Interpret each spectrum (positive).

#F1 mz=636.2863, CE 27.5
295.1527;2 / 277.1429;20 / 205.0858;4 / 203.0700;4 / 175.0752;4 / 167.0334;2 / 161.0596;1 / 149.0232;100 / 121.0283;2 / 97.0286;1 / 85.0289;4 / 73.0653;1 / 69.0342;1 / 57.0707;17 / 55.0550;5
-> Ion formula probably C28H46NO15+.
Annotated peaks: 277.1429 C16H21O4+; 205.0858 C12H13O3+; 203.0700 C12H11O3+; 175.0752 C11H11O2+; 149.0232 C8H5O3+; 57.0707 C4H9+; 55.0550 C4H7+

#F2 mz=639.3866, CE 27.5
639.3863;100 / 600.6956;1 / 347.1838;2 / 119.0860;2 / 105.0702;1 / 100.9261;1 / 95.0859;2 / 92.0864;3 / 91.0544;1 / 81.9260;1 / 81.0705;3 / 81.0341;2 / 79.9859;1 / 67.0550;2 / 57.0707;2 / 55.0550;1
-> Ion formula probably C36H56NaO8+.
Annotated peaks: 639.3863 precursor; 347.1838 C18H28NaO5+; 119.0860 C9H11+; 105.0702 C8H9+; 95.0859 C7H11+; 91.0544 C7H7+; 81.0705 C6H9+; 81.0341 C5H5O+; 67.0550 C5H7+; 57.0707 C4H9+; 55.0550 C4H7+

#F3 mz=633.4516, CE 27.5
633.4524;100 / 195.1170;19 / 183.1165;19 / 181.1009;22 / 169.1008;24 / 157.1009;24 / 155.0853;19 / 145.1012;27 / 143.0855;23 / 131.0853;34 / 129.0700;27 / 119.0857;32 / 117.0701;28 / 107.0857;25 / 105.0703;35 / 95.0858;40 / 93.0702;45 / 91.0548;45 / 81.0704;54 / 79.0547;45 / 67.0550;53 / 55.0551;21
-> By mass alone: 169.1008 C13H13+, 157.1009 C12H13+, 155.0853 C12H11+, 145.1012 C11H13+, 143.0855 C11H11+, 131.0853 C10H11+, 129.0700 C10H9+, 119.0857 C9H11+, 117.0701 C9H9+, 107.0857 C8H11+, 105.0703 C8H9+, 95.0858 C7H11+, 93.0702 C7H9+, 91.0548 C7H7+, 81.0704 C6H9+, 79.0547 C6H7+. Possible markers: 91.0548 (benzyl or tropylium). Formula: undetermined. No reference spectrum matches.

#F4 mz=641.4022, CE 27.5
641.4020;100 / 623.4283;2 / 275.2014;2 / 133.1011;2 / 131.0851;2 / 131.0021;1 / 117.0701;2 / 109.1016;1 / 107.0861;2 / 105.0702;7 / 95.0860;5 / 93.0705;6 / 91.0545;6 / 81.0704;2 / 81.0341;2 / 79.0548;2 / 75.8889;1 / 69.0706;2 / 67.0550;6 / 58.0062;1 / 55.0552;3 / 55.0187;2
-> Ion formula probably C36H58NaO8+.
Annotated peaks: 641.4020 precursor; 275.2014 C18H27O2+; 133.1011 C10H13+; 131.0851 C10H11+; 117.0701 C9H9+; 109.1016 C8H13+; 107.0861 C8H11+; 105.0702 C8H9+; 95.0860 C7H11+; 93.0705 C7H9+; 91.0545 C7H7+; 81.0704 C6H9+; 81.0341 C5H5O+; 79.0548 C6H7+; 69.0706 C5H9+; 67.0550 C5H7+; 55.0552 C4H7+; 55.0187 C3H3O+

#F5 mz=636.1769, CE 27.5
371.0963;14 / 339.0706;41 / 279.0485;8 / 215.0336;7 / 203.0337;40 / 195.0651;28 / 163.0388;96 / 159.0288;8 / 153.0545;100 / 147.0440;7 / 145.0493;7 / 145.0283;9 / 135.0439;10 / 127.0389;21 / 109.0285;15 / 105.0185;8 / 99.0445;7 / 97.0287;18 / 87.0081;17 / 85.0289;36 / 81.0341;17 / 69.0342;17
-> Ion formula probably C25H34NO18+.
Annotated peaks: 339.0706 C15H15O9+; 215.0336 C12H7O4+; 203.0337 C11H7O4+; 195.0651 C10H11O4+; 163.0388 C9H7O3+; 159.0288 C6H7O5+; 153.0545 C8H9O3+; 147.0440 C9H7O2+; 145.0493 C6H9O4+; 145.0283 C9H5O2+; 135.0439 C8H7O2+; 127.0389 C6H7O3+; 109.0285 C6H5O2+; 105.0185 C3H5O4+; 99.0445 C5H7O2+; 97.0287 C5H5O2+; 87.0081 C3H3O3+; 85.0289 C4H5O2+; 81.0341 C5H5O+; 69.0342 C4H5O+

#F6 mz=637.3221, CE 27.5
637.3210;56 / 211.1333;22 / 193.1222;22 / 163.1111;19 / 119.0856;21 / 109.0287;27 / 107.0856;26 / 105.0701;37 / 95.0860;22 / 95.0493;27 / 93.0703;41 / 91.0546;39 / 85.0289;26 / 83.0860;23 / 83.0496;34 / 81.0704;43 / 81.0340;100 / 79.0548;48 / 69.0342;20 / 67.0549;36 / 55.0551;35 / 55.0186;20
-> Ion formula probably C33H49O12+.
Annotated peaks: 637.3210 precursor; 211.1333 C12H19O3+; 193.1222 C12H17O2+; 163.1111 C11H15O+; 119.0856 C9H11+; 109.0287 C6H5O2+; 107.0856 C8H11+; 105.0701 C8H9+; 95.0860 C7H11+; 95.0493 C6H7O+; 93.0703 C7H9+; 91.0546 C7H7+; 85.0289 C4H5O2+; 83.0860 C6H11+; 83.0496 C5H7O+; 81.0704 C6H9+; 81.0340 C5H5O+; 79.0548 C6H7+; 69.0342 C4H5O+; 67.0549 C5H7+; 55.0551 C4H7+; 55.0186 C3H3O+

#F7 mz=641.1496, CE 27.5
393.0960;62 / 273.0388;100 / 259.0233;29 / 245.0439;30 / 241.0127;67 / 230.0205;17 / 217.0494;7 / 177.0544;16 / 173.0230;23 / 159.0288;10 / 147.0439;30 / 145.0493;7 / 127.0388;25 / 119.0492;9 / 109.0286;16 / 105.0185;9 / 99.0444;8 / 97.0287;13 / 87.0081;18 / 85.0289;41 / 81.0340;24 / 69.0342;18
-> Ion formula probably C31H29O15+.
Annotated peaks: 393.0960 C22H17O7+; 273.0388 C14H9O6+; 259.0233 C13H7O6+; 245.0439 C13H9O5+; 217.0494 C12H9O4+; 177.0544 C10H9O3+; 159.0288 C6H7O5+; 147.0439 C9H7O2+; 145.0493 C6H9O4+; 127.0388 C6H7O3+; 119.0492 C8H7O+; 109.0286 C6H5O2+; 105.0185 C3H5O4+; 99.0444 C5H7O2+; 97.0287 C5H5O2+; 87.0081 C3H3O3+; 85.0289 C4H5O2+; 81.0340 C5H5O+; 69.0342 C4H5O+
Candidates for C31H28O15 [M+H]+, with the chance of each: O=C(CC(=O)OCC1OC(Oc2c(-c3ccc(O)c(O)c3)oc3cc(O)cc(O)c3c2=O)C(O)C(O)C1O)OCc1ccccc1 0.31; something else 0.69

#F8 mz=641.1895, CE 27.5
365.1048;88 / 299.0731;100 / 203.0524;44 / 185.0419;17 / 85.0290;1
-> Tentative formulas, best first: C23H38NaO19+ (100% of fragment height). Top candidate: [M+Na]+ of C23H38O19. Under C23H38NaO19+: fragment formulas: 365.1048 C12H22NaO11+, 299.0731 C11H16NaO8+, 203.0524 C6H12NaO6+, 185.0419 C6H10NaO5+. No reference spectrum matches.

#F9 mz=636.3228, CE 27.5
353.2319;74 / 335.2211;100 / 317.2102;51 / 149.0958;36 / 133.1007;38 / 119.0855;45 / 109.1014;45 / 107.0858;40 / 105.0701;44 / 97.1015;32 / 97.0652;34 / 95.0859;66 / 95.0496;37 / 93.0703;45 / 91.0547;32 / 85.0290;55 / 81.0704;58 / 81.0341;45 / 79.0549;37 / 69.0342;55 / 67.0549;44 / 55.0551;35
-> Likely formula C29H46O14 ([M+NH4]+, ion C29H50NO14+).
Annotated peaks: 353.2319 C20H33O5+; 335.2211 C20H31O4+; 149.0958 C10H13O+; 133.1007 C10H13+; 119.0855 C9H11+; 109.1014 C8H13+; 107.0858 C8H11+; 105.0701 C8H9+; 97.1015 C7H13+; 97.0652 C6H9O+; 95.0859 C7H11+; 95.0496 C6H7O+; 93.0703 C7H9+; 91.0547 C7H7+; 85.0290 C4H5O2+; 81.0704 C6H9+; 81.0341 C5H5O+; 79.0549 C6H7+; 69.0342 C4H5O+; 67.0549 C5H7+; 55.0551 C4H7+

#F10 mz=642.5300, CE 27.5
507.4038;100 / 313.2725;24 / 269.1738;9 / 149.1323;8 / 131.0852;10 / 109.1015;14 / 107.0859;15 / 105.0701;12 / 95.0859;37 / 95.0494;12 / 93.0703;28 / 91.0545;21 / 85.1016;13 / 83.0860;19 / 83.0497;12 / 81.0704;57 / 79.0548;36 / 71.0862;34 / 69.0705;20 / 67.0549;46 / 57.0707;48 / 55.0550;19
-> By mass alone: 149.1323 C11H17+, 131.0852 C10H11+, 109.1015 C8H13+, 107.0859 C8H11+, 105.0701 C8H9+, 95.0859 C7H11+, 95.0494 C6H7O+, 93.0703 C7H9+, 91.0545 C7H7+, 85.1016 C6H13+, 83.0860 C6H11+, 83.0497 C5H7O+, 81.0704 C6H9+, 79.0548 C6H7+. Possible markers: 91.0545 (benzyl or tropylium). Formula: undetermined. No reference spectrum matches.

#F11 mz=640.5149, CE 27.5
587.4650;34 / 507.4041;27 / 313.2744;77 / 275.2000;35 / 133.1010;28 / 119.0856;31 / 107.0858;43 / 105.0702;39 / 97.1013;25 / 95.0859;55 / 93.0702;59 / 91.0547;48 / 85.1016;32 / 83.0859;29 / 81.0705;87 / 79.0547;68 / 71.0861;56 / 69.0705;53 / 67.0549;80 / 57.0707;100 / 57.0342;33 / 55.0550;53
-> Likely formula C37H66O7 ([M+NH4]+, ion C37H70NO7+).
Annotated peaks: 507.4041 C31H55O5+; 313.2744 C19H37O3+; 275.2000 C18H27O2+; 133.1010 C10H13+; 119.0856 C9H11+; 107.0858 C8H11+; 105.0702 C8H9+; 97.1013 C7H13+; 95.0859 C7H11+; 93.0702 C7H9+; 91.0547 C7H7+; 85.1016 C6H13+; 83.0859 C6H11+; 81.0705 C6H9+; 79.0547 C6H7+; 71.0861 C5H11+; 69.0705 C5H9+; 67.0549 C5H7+; 57.0707 C4H9+; 57.0342 C3H5O+; 55.0550 C4H7+

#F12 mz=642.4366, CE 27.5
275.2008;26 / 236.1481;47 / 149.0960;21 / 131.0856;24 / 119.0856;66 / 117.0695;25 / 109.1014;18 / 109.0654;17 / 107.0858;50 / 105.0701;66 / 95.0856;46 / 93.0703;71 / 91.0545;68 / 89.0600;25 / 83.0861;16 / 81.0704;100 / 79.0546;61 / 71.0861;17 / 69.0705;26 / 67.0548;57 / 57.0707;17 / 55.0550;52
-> Tentative formulas, best first: C38H60NO7+ (86% of fragment height). Top candidate: [M+H]+ of C38H59NO7. Under C38H60NO7+: main product ions: 275.2008 C18H27O2+, 149.0960 C10H13O+, 131.0856 C10H11+, 119.0856 C9H11+, 117.0695 C9H9+, 109.1014 C8H13+, 109.0654 C7H9O+, 107.0858 C8H11+, 105.0701 C8H9+, 95.0856 C7H11+, 93.0703 C7H9+, 91.0545 C7H7+, 83.0861 C6H11+, 81.0704 C6H9+, 79.0546 C6H7+, 71.0861 C5H11+, 69.0705 C5H9+, 67.0548 C5H7+, 57.0707 C4H9+, 55.0550 C4H7+. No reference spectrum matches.

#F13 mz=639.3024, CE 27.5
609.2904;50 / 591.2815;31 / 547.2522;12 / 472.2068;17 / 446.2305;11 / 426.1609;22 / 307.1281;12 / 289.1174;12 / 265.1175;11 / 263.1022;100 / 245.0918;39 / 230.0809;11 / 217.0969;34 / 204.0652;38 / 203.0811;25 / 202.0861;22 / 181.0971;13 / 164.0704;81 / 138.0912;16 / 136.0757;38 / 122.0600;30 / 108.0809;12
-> Likely formula C33H42N4O9 ([M+H]+, ion C33H43N4O9+).
Annotated peaks: 609.2904 C32H41N4O8+ loss of CH2O; 591.2815 C32H39N4O7+ loss of CH4O2; 547.2522 C27H37N3O9+•; 472.2068 C24H30N3O7+; 307.1281 C15H19N2O5+; 265.1175 C13H17N2O4+; 263.1022 C13H15N2O4+; 245.0918 C13H13N2O3+; 230.0809 C13H12NO3+; 217.0969 C12H13N2O2+; 204.0652 C11H10NO3+; 203.0811 C11H11N2O2+; 202.0861 C12H12NO2+; 181.0971 C9H13N2O2+; 164.0704 C9H10NO2+; 138.0912 C8H12NO+; 136.0757 C8H10NO+; 122.0600 C7H8NO+; 108.0809 C7H10N+

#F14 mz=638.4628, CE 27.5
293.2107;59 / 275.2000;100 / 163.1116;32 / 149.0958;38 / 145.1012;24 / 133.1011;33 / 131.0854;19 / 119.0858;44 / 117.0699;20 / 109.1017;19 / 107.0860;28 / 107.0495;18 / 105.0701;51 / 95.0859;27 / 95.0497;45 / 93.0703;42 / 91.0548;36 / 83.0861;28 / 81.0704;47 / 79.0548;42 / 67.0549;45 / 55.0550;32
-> Likely formula C36H60O8 ([M+NH4]+, ion C36H64NO8+).
Annotated peaks: 293.2107 C18H29O3+; 275.2000 C18H27O2+; 163.1116 C11H15O+; 149.0958 C10H13O+; 145.1012 C11H13+; 133.1011 C10H13+; 131.0854 C10H11+; 119.0858 C9H11+; 117.0699 C9H9+; 109.1017 C8H13+; 107.0860 C8H11+; 107.0495 C7H7O+; 105.0701 C8H9+; 95.0859 C7H11+; 95.0497 C6H7O+; 93.0703 C7H9+; 91.0548 C7H7+; 83.0861 C6H11+; 81.0704 C6H9+; 79.0548 C6H7+; 67.0549 C5H7+; 55.0550 C4H7+

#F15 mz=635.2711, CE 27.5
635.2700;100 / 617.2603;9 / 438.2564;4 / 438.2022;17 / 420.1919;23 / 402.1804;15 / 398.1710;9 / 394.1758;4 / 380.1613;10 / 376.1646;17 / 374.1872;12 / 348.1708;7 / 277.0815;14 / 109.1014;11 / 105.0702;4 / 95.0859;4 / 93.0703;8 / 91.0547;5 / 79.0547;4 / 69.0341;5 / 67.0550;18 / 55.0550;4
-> Mass differences fit H2O to 617.2603. By mass alone: 109.1014 C8H13+, 105.0702 C8H9+, 95.0859 C7H11+, 93.0703 C7H9+, 91.0547 C7H7+, 79.0547 C6H7+. Possible markers: 91.0547 (benzyl or tropylium). Formula: undetermined. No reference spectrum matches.

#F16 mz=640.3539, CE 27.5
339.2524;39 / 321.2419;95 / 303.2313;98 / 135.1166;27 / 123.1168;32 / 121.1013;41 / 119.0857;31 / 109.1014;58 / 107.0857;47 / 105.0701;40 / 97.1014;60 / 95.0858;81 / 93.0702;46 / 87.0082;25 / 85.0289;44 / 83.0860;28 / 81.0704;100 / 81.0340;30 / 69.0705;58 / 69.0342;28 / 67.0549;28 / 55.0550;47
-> Likely formula C29H50O14 ([M+NH4]+, ion C29H54NO14+).
Annotated peaks: 339.2524 C20H35O4+; 321.2419 C20H33O3+; 303.2313 C20H31O2+; 135.1166 C10H15+; 123.1168 C9H15+; 121.1013 C9H13+; 119.0857 C9H11+; 109.1014 C8H13+; 107.0857 C8H11+; 105.0701 C8H9+; 97.1014 C7H13+; 95.0858 C7H11+; 93.0702 C7H9+; 87.0082 C3H3O3+; 85.0289 C4H5O2+; 83.0860 C6H11+; 81.0704 C6H9+; 81.0340 C5H5O+; 69.0705 C5H9+; 69.0342 C4H5O+; 67.0549 C5H7+; 55.0550 C4H7+

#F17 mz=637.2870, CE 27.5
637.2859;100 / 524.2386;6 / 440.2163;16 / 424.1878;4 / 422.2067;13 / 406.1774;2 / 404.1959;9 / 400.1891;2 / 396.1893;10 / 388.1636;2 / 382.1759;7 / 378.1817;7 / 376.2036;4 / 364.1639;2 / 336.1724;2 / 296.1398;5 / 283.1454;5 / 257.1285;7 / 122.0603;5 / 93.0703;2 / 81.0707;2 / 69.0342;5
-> Likely formula C33H40N4O9 ([M+H]+, ion C33H41N4O9+).
Annotated peaks: 637.2859 precursor; 524.2386 C28H34N3O7+; 440.2163 C21H32N2O8+•; 424.1878 C23H26N3O5+; 422.2067 C24H28N3O4+; 406.1774 C23H24N3O4+; 404.1959 C24H26N3O3+; 396.1893 C19H28N2O7+•; 388.1636 C20H24N2O6+•; 382.1759 C21H24N3O4+; 378.1817 C22H24N3O3+; 376.2036 C25H28O3+•; 364.1639 C18H24N2O6+•; 336.1724 C22H24O3+•; 296.1398 C17H18N3O2+; 257.1285 C15H17N2O2+; 122.0603 C7H8NO+; 93.0703 C7H9+; 81.0707 C6H9+; 69.0342 C4H5O+

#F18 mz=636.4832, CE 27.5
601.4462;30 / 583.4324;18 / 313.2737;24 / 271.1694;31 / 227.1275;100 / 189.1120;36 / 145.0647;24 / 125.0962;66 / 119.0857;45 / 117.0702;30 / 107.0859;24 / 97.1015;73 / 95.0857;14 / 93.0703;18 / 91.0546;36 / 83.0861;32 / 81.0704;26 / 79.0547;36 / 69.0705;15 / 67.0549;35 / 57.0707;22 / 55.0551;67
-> Likely formula C37H62O7 ([M+NH4]+, ion C37H66NO7+).
Annotated peaks: 601.4462 C37H61O6+ loss of H2O + NH3; 313.2737 C19H37O3+; 271.1694 C18H23O2+; 227.1275 C12H19O4+; 189.1120 C9H17O4+; 145.0647 C10H9O+; 125.0962 C8H13O+; 119.0857 C9H11+; 117.0702 C9H9+; 107.0859 C8H11+; 97.1015 C7H13+; 95.0857 C7H11+; 93.0703 C7H9+; 91.0546 C7H7+; 83.0861 C6H11+; 81.0704 C6H9+; 79.0547 C6H7+; 69.0705 C5H9+; 67.0549 C5H7+; 57.0707 C4H9+; 55.0551 C4H7+

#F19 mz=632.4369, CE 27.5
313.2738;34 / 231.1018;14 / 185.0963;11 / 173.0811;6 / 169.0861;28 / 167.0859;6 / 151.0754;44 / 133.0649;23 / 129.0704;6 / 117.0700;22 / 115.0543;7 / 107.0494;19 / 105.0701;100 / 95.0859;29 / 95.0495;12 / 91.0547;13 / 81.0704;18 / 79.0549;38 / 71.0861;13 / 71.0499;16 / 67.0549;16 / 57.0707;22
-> Ion formula probably C33H62NO10+. The call may need more than this one scan.
Annotated peaks: 313.2738 C19H37O3+; 231.1018 C14H15O3+; 185.0963 C13H13O+; 173.0811 C8H13O4+; 169.0861 C9H13O3+; 167.0859 C13H11+; 151.0754 C9H11O2+; 133.0649 C9H9O+; 129.0704 C10H9+; 117.0700 C9H9+; 115.0543 C9H7+; 107.0494 C7H7O+; 105.0701 C8H9+; 95.0859 C7H11+; 95.0495 C6H7O+; 91.0547 C7H7+; 81.0704 C6H9+; 79.0549 C6H7+; 71.0861 C5H11+; 71.0499 C4H7O+; 67.0549 C5H7+; 57.0707 C4H9+

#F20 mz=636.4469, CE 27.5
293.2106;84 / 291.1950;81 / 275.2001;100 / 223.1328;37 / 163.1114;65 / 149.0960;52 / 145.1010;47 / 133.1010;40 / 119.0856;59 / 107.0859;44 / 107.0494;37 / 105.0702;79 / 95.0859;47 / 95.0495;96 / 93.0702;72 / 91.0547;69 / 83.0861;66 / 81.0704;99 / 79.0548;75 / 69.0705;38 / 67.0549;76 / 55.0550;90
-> Likely formula C36H58O8 ([M+NH4]+, ion C36H62NO8+).
Annotated peaks: 293.2106 C18H29O3+; 291.1950 C18H27O3+; 275.2001 C18H27O2+; 223.1328 C13H19O3+; 163.1114 C11H15O+; 149.0960 C10H13O+; 145.1010 C11H13+; 133.1010 C10H13+; 119.0856 C9H11+; 107.0859 C8H11+; 107.0494 C7H7O+; 105.0702 C8H9+; 95.0859 C7H11+; 95.0495 C6H7O+; 93.0702 C7H9+; 91.0547 C7H7+; 83.0861 C6H11+; 81.0704 C6H9+; 79.0548 C6H7+; 69.0705 C5H9+; 67.0549 C5H7+; 55.0550 C4H7+

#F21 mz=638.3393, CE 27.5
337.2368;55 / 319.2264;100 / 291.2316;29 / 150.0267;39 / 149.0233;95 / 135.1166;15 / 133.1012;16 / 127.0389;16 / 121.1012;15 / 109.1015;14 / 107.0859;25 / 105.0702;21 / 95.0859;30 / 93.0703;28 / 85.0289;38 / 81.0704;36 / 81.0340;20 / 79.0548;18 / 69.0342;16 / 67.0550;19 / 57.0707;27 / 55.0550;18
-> By mass alone: 135.1166 C10H15+, 133.1012 C10H13+, 127.0389 C6H7O3+, 121.1012 C9H13+, 109.1015 C8H13+, 107.0859 C8H11+, 105.0702 C8H9+, 95.0859 C7H11+, 93.0703 C7H9+, 85.0289 C4H5O2+, 81.0704 C6H9+, 81.0340 C5H5O+, 79.0548 C6H7+. Formula: undetermined. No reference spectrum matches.

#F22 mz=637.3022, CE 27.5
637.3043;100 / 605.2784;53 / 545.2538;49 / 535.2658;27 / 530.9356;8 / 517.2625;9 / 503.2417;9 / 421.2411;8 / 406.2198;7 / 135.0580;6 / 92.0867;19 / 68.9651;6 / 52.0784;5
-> Ion formula probably C37H41N4O6+.
Annotated peaks: 637.3043 precursor; 605.2784 C36H37N4O5+ loss of CH4O; 545.2538 C34H33N4O3+ loss of C3H8O3; 517.2625 C35H35NO3+•; 421.2411 C30H31NO+•
Candidates for C37H40N4O6 [M+H]+, with the chance of each: C=Cc1c2[nH]c(c1C)C=C1NC(=C3c4[nH]c(c(C)c4C(=O)C3C(=O)OC)C=c3[nH]c(c(C=O)c3CC)=C2)C(CCC(=O)OCC)C1C 0.30; C=Cc1c(C)c2cc3nc(c(CC(=O)OC)c4nc(cc5[nH]c(cc1[nH]2)c(C)c5CC)C(C)=C4C(=O)OC)C(=CCC(=O)OC)C3C 0.13; C=Cc1c(C)c2cc3[nH]c(cc4nc(c(CC(=O)OC)c5nc(cc1[nH]2)C(C)=C5C(=O)OC)C(CCC(=O)OC)C4C)c(C)c3C=C 0.09; C=Cc1c2[nH]c(c1C)C=C1NC(C3=C(C(=O)OC)C(=O)c4c3[nH]c(c4C)C=c3[nH]c(c(C=O)c3CC)=C2)C(CCC(=O)OCC)C1C 0.08; C=Cc1c(C)c2cc3nc(c(CCC(=O)OC)c4nc(cc5[nH]c(cc1[nH]2)c(C)c5CC)C(C)=C4C(=O)OC)C(CCC(=O)O)=C3C 0.04; something else 0.36

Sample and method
Species named by the depositors: Alsophila spinulosa
Acquired on: Q Exactive
Data set: Reference metabolome of Alsophila spinulosa, several tissues, redundant spectra removed
